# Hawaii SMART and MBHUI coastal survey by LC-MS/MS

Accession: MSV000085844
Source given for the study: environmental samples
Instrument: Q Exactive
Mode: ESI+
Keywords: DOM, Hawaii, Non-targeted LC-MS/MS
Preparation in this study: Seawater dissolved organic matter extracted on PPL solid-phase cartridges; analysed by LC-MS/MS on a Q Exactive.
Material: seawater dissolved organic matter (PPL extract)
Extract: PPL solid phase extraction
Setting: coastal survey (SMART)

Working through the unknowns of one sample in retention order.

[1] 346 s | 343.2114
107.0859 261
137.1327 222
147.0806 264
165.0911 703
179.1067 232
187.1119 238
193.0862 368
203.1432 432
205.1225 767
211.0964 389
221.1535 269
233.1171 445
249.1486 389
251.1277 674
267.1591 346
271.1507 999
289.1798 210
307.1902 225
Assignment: Precursor loses 2 H2O to 307.1902, 3 H2O to 289.1798. Main product ions: 267.1591 C15H23O4+, 249.1486 C15H21O3+, 221.1535 C14H21O2+, 211.0964 C11H15O4+, 165.0911 C10H13O2+, 147.0806 C10H11O+. Ion C18H31O6+, likely [M+H]+ of C18H30O6; structure open.

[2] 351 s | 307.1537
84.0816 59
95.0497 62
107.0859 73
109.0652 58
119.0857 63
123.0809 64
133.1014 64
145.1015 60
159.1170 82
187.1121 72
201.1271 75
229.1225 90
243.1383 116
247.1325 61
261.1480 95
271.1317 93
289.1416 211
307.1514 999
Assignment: Precursor loses CH2O2 to 261.1480, C2H4O2 to 247.1325, CH2O2 + H2O to 243.1383, C6H10O5 to 145.1015. Fragments with one fitting formula: 159.1170 C12H15+, 123.0809 C8H11O+, 107.0859 C8H11+. No formula scored well. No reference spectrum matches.

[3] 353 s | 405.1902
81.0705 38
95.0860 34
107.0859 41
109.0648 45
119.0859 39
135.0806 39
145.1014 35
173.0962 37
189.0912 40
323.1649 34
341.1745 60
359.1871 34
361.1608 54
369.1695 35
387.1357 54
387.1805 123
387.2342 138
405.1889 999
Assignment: Precursor loses H2O to 387.1805, 2 H2O to 369.1695, CH2O2 to 359.1871, CH2O2 + H2O to 341.1745. Fragments with one fitting formula: 119.0859 C9H11+, 109.0648 C7H9O+, 107.0859 C8H11+. No formula scored well. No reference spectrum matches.

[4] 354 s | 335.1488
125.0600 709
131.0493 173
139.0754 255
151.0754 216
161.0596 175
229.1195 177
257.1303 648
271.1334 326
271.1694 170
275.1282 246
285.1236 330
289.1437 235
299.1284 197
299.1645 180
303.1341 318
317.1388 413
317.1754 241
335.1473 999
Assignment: Precursor loses H2O to 317.1388, CH2O2 to 289.1437, C2H4O2 to 275.1282, CH2O2 + H2O to 271.1334. Fragments with one fitting formula: 125.0600 C7H9O2+. No formula scored well. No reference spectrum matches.

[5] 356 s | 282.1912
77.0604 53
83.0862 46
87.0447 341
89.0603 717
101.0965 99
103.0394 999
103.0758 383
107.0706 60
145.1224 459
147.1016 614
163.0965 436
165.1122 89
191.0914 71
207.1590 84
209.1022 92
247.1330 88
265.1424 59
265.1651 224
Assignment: Precursor loses NH3 to 265.1651. Tentatively 2-[2-[2-(2-butoxyethoxy)ethoxy]ethoxy]acetic acid, CCCCOCCOCCOCCOCC(=O)O (C12H24O6, [M+NH4]+).
Structure candidates for C12H24O6 [M+NH4]+, most likely first: 2-[2-[2-(2-butoxyethoxy)ethoxy]ethoxy]acetic acid, CCCCOCCOCCOCCOCC(=O)O: 0.51 | not listed: 0.49

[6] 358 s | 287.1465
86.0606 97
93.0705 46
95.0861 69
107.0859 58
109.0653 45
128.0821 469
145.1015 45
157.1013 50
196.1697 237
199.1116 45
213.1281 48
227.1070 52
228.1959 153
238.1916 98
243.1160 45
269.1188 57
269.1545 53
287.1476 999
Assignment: Composition C12H24NaO6+; not identified further. Another ion of the same compound would help confirm this.

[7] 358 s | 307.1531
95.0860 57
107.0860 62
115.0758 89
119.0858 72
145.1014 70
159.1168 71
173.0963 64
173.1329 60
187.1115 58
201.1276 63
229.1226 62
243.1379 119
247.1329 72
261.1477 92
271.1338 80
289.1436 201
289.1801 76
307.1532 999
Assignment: Precursor loses H2O to 289.1436, 2 H2O to 271.1338, CH2O2 to 261.1477, CH2O2 + H2O to 243.1379. Main product ions: 289.1436 C17H21O4+, 271.1338 C17H19O3+, 247.1329 C15H19O3+, 243.1379 C16H19O2+, 119.0858 C9H11+, 115.0758 C6H11O2+. Ion C17H23O5+, likely [M+H]+ of C17H22O5; structure open.
Structure candidates for C17H22O5 [M+H]+, most likely first: Tenulin, CC1CC2OC(=O)C3(C)C2C(OC3(C)O)C2(C)C(=O)C=CC12: 0.37 | not listed: 0.63

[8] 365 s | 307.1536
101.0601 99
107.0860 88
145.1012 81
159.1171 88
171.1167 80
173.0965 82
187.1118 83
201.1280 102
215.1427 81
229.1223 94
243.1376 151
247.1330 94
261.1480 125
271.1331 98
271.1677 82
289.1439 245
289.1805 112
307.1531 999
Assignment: Precursor loses H2O to 289.1439, 2 H2O to 271.1331, CH2O2 to 261.1480, CH2O2 + H2O to 243.1376. Fragments with one fitting formula: 159.1171 C12H15+, 107.0860 C8H11+, 101.0601 C5H9O2+. No formula scored well. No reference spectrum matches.
